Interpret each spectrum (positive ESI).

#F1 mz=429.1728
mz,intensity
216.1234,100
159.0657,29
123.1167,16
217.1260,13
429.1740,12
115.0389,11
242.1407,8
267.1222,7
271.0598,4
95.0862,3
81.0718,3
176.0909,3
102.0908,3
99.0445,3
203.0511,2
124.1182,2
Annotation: Ion formula C18H30NaO10+; adduct and structure open. A better scan would help confirm this. Much of the strong signal is not assigned to this ion. Eluted at 203 s.

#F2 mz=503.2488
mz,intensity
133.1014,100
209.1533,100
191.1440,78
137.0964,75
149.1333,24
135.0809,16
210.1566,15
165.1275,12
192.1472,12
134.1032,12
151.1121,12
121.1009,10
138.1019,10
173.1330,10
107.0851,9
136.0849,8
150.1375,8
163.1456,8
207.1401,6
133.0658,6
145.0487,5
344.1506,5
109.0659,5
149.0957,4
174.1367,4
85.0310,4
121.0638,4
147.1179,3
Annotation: [M+H]+ of C24H38O11; a weak lead is CC1=C(C=CC(C)OC2OC(COC3OCC(O)C(O)C3O)C(O)C(O)C2O)C(C)(C)CC(=O)C1 or something close to it. Likely class: Fatty Acyls. Eluted at 202 s.
Assigned peaks: 107.0851 C8H11+ | 109.0659 C7H9O+ | 121.1009 C9H13+ | 133.0658 C9H9O+ | 133.1014 C10H13+ | 135.0809 C9H11O+ | 137.0964 C9H13O+ | 149.0957 C10H13O+ | 149.1333 C11H17+ | 151.1121 C10H15O+ | 165.1275 C11H17O+ | 173.1330 C13H17+ | 191.1440 C13H19O+ | 209.1533 C13H21O2+
Chance of each structure for C24H38O11 [M+H]+: 0.25 CC1=C(C=CC(C)OC2OC(COC3OCC(O)C(O)C3O)C(O)C(O)C2O)C(C)(C)CC(=O)C1 | 0.07 CC1=CC(=O)CC(C)(C)C1C=CC(C)OC1OC(COC2OC(CO)C(O)C2O)C(O)C(O)C1O | 0.05 CC1=C(C=CC(C)OC2OC(CO)C(O)C(O)C2OC2OCC(O)(CO)C2O)C(C)(C)CC(=O)C1 | 0.03 3-Oxo-alpha-ionol 9-[apiosyl-(1->6)-glucoside], CC1=CC(=O)CC(C)(C)C1C=CC(C)OC1OC(COC2OCC(O)(CO)C2O)C(O)C(O)C1O | 0.60 not listed

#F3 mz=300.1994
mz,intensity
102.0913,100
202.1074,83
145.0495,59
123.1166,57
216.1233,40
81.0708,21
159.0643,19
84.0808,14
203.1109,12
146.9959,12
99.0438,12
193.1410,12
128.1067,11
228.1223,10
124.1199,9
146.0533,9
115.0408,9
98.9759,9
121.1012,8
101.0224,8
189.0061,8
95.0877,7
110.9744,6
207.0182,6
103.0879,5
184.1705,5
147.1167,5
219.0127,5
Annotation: Likely magnesium adduct ion: MgC12H31NO4Na+. Eluted at 179 s.

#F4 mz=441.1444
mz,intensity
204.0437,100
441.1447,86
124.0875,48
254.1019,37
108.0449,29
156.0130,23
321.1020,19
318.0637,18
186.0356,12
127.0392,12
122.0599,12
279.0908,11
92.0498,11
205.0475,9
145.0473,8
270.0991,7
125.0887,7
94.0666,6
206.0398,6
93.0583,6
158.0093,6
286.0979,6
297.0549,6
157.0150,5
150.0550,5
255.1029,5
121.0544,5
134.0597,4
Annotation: Likely Cc1cc(C)nc(NS(=O)(=O)c2ccc(NC3OC(CO)C(O)C(O)C3O)cc2)n1 (C18H24N4O7S, [M+H]+). Likely class: Benzene and substituted derivatives. Eluted at 62 s.
Assigned peaks: 92.0498 C6H6N+ | 108.0449 C6H6NO+ | 122.0599 C7H8NO+ | 124.0875 C6H10N3+ | 127.0392 C6H7O3+ | 134.0597 C8H8NO+ | 150.0550 C8H8NO2+ | 158.0093 C5H4NO5+ | 254.1019 C12H16NO5+ | 279.0908 C12H15N4O2S+ | 297.0549 C12H13N2O5S+ | 318.0637 C12H16NO7S+ | 321.1020 C14H17N4O3S+ | 441.1447 C18H25N4O7S+ (precursor)
Chance of each structure for C18H24N4O7S [M+H]+: 0.75 Cc1cc(C)nc(NS(=O)(=O)c2ccc(NC3OC(CO)C(O)C(O)C3O)cc2)n1 | 0.25 not listed

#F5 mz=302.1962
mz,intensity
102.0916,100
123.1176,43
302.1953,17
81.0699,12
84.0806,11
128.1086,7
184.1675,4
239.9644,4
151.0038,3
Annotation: Tentatively CC1(C)CC(OC(=O)CCC(=O)O)CC(C)(C)N1CCO (C15H27NO5, [M+H]+). Eluted at 49 s.
Assigned peaks: 81.0699 C6H9+ | 84.0806 C5H10N+ | 102.0916 C5H12NO+ | 123.1176 C9H15+ | 302.1953 C15H28NO5+ (precursor)
Chance of each structure for C15H27NO5 [M+H]+: 0.65 CC1(C)CC(OC(=O)CCC(=O)O)CC(C)(C)N1CCO | 0.05 CC1(C)CC(O)CC(C)(C)N1CCOC(=O)CCC(=O)O | 0.04 CCON1C(C)(C)CC(OC(=O)CCC(=O)O)CC1(C)C | 0.03 CC(O)N1C(C)(C)CC(OC(=O)CCC(=O)O)CC1(C)C | 0.23 not listed

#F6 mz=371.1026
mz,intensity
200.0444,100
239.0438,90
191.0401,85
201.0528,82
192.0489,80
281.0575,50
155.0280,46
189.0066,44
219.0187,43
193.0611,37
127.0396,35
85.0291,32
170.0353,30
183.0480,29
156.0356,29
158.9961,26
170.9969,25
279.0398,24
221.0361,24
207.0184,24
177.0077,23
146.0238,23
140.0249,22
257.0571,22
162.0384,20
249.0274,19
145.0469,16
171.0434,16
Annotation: Mass differences fit C6H12O6 to 191.0401. Fragments with one fitting formula: 127.0396 C6H7O3+. Eluted at 26 s.

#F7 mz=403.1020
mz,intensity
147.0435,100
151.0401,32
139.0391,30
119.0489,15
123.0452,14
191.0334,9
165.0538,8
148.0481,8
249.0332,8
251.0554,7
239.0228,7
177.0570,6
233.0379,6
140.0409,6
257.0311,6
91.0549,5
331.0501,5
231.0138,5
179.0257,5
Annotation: C20H19O9+; most likely C20H18O9 as [M+H]+. No structure assigned. Eluted at 162 s.
Assigned peaks: 91.0549 C7H7+ | 119.0489 C8H7O+ | 139.0391 C7H7O3+ | 147.0435 C9H7O2+ | 151.0401 C8H7O3+ | 191.0334 C10H7O4+ | 231.0138 C8H7O8+ | 251.0554 C12H11O6+
Chance of each structure for C20H18O9 [M+H]+: 0.20 Cimicifugic acid K, O=C(C=Cc1ccc(O)cc1)OC(C(=O)O)C(O)(Cc1ccc(O)cc1)C(=O)O | 0.80 not listed

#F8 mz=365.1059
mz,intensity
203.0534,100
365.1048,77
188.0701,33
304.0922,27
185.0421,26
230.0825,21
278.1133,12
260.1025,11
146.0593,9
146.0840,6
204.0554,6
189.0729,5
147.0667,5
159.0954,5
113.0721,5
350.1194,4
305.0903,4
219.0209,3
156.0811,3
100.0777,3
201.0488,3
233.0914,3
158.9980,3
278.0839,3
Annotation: C12H22NaO11+; most likely C12H22O11 as [M+Na]+. No structure assigned. Likely class: Organooxygen compounds. Eluted at 37 s.
Assigned peaks: 185.0421 C6H10NaO5+ | 203.0534 C6H12NaO6+ | 365.1048 C12H22NaO11+ (precursor)

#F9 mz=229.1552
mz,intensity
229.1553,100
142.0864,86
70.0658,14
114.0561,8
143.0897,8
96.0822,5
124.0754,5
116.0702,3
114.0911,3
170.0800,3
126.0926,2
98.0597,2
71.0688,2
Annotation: Tentatively Tmap, CC(C(=O)N1CCCC1C(=O)[O-])[N+](C)(C)C (C11H21N2O3, [M]+). Eluted at 22 s.
Assigned peaks: 70.0658 C4H8N+ | 114.0561 C5H8NO2+ | 124.0754 C7H10NO+ | 142.0864 C7H12NO2+ (loss of C4H9NO) | 229.1553 C11H21N2O3+ (precursor)
Chance of each structure: 0.69 Tmap, CC(C(=O)N1CCCC1C(=O)[O-])[N+](C)(C)C as [M]+ | 0.03 C[N+](C)(C)CCC(=O)N1CCCC1C(=O)O as [M]+ (in silico) | 0.28 not listed

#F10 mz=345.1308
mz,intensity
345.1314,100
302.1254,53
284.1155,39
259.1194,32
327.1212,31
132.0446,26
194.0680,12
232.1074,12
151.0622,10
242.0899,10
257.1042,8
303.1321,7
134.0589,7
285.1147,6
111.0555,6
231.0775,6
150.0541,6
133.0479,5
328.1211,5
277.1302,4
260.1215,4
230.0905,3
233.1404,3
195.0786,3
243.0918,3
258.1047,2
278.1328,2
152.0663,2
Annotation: Mass differences fit H2O to 327.1212, HNCO to 302.1254. Fragments with one fitting formula: 111.0555 C5H7N2O+. Eluted at 59 s.

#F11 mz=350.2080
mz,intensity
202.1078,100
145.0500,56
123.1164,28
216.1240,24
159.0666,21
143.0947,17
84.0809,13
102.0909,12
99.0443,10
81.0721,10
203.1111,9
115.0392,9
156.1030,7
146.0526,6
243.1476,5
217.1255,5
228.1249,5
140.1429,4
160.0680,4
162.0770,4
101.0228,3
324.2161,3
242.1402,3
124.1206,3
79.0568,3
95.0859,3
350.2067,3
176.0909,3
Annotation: Best ion formula, uncertain: C18H28N3O4+. This ion alone may not settle the call. Eluted at 191 s.
Assigned peaks: 84.0809 C5H10N+ | 99.0443 C5H7O2+ | 102.0909 C5H12NO+ | 115.0392 C5H7O3+ | 123.1164 C9H15+ | 145.0500 C6H9O4+ | 156.1030 C8H14NO2+ | 202.1078 C9H16NO4+ | 216.1240 C10H18NO4+ | 350.2067 C18H28N3O4+ (precursor)

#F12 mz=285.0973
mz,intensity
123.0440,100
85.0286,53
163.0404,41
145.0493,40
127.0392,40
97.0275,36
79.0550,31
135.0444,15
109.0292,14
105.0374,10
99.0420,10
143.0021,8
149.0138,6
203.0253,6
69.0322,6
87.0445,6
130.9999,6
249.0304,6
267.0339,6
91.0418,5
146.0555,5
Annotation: Likely Benzoyl-beta-D-glucoside, O=C(OC1OC(CO)C(O)C(O)C1O)c1ccccc1 or a close isomer (C13H16O7, [M+H]+). Likely class: Organooxygen compounds. Eluted at 134 s.
Assigned peaks: 79.0550 C6H7+ | 85.0286 C4H5O2+ | 87.0445 C4H7O2+ | 109.0292 C6H5O2+ | 123.0440 C7H7O2+ | 127.0392 C6H7O3+ | 135.0444 C8H7O2+ | 145.0493 C6H9O4+
Chance of each structure for C13H16O7 [M+H]+: 0.74 Benzoyl-beta-D-glucoside, O=C(OC1OC(CO)C(O)C(O)C1O)c1ccccc1 | 0.26 not listed

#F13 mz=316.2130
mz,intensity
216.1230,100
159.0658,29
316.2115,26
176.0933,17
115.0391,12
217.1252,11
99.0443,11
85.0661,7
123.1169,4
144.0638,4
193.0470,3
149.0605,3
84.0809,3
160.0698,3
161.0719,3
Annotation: Tentatively COC(=O)CCC(=O)OCCN1C(C)(C)CC(O)CC1(C)C (C16H29NO5, [M+H]+). Eluted at 91 s.
Assigned peaks: 99.0443 C5H7O2+ | 115.0391 C5H7O3+ | 123.1169 C9H15+ | 159.0658 C7H11O4+ | 216.1230 C10H18NO4+ | 316.2115 C16H30NO5+ (precursor)
Chance of each structure for C16H29NO5 [M+H]+: 0.64 COC(=O)CCC(=O)OCCN1C(C)(C)CC(O)CC1(C)C | 0.06 C=C(CC(=O)OC)OOCCN1C(C)(C)CC(O)CC1(C)C | 0.03 COC(=O)CCC(=O)OCCN1C(C)(C)CCC(O)C1(C)C | 0.27 not listed

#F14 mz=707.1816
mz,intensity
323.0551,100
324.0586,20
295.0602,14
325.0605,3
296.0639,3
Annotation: Best ion formula, uncertain: C32H35O18+. Eluted at 178 s.
Assigned peaks: 295.0602 C17H11O5+ | 323.0551 C18H11O6+

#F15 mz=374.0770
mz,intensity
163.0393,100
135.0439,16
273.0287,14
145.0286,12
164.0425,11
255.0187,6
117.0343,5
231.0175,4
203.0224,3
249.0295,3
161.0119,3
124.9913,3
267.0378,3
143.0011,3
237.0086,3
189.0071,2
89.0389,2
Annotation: Not annotated. Eluted at 128 s.

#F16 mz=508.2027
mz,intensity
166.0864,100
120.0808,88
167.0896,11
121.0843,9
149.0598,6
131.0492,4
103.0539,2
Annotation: Fragments with one fitting formula: 166.0864 C9H12NO2+, 120.0808 C8H10N+. Often a marker: 120.0808 (phenylalanine immonium); isomers are possible. Tentative formulas, best first: C34H26N3O2+ (90% of fragment height). Eluted at 32 s.

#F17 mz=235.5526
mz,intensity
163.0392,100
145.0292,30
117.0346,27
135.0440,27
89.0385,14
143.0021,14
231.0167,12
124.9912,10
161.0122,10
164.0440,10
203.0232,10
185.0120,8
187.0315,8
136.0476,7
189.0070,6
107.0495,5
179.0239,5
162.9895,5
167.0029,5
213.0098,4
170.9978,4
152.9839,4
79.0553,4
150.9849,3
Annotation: Unknown. Eluted at 131 s.

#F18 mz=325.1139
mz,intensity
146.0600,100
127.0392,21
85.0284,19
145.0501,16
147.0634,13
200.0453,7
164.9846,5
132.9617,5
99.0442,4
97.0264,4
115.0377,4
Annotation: Best ion formula, uncertain: C12H21O10+. Much of the strong signal is not assigned to this ion. Eluted at 40 s.

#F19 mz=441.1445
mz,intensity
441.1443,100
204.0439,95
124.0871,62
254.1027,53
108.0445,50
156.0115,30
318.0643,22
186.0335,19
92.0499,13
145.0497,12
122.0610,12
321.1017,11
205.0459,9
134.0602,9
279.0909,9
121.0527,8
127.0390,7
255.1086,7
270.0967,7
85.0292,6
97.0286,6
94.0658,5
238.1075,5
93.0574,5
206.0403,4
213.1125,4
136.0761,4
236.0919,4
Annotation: Likely Cc1cc(C)nc(NS(=O)(=O)c2ccc(NC3OC(CO)C(O)C(O)C3O)cc2)n1 (C18H24N4O7S, [M+H]+). Likely class: Benzene and substituted derivatives. Eluted at 66 s.
Assigned peaks: 85.0292 C4H5O2+ | 92.0499 C6H6N+ | 94.0658 C6H8N+ | 97.0286 C5H5O2+ | 108.0445 C6H6NO+ | 122.0610 C7H8NO+ | 124.0871 C6H10N3+ | 127.0390 C6H7O3+ | 134.0602 C8H8NO+ | 136.0761 C8H10NO+ | 145.0497 C6H9O4+ | 156.0115 C6H6NO2S+ | 206.0403 C5H8N3O6+ | 213.1125 C11H17O4+ | 236.0919 C12H14NO4+ | 238.1075 C12H16NO4+ | 254.1027 C12H16NO5+ | 270.0967 C12H16NO6+ | 279.0909 C12H15N4O2S+ | 318.0643 C12H16NO7S+ | 321.1017 C14H17N4O3S+ | 441.1443 C18H25N4O7S+ (precursor)
Chance of each structure for C18H24N4O7S [M+H]+: 0.77 Cc1cc(C)nc(NS(=O)(=O)c2ccc(NC3OC(CO)C(O)C(O)C3O)cc2)n1 | 0.23 not listed

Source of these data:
Source given for the study: food metagenome
MS platform: maXis
Run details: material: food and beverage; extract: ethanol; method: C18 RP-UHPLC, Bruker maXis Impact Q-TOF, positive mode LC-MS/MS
Dataset: Global Foodomics dataset 3500
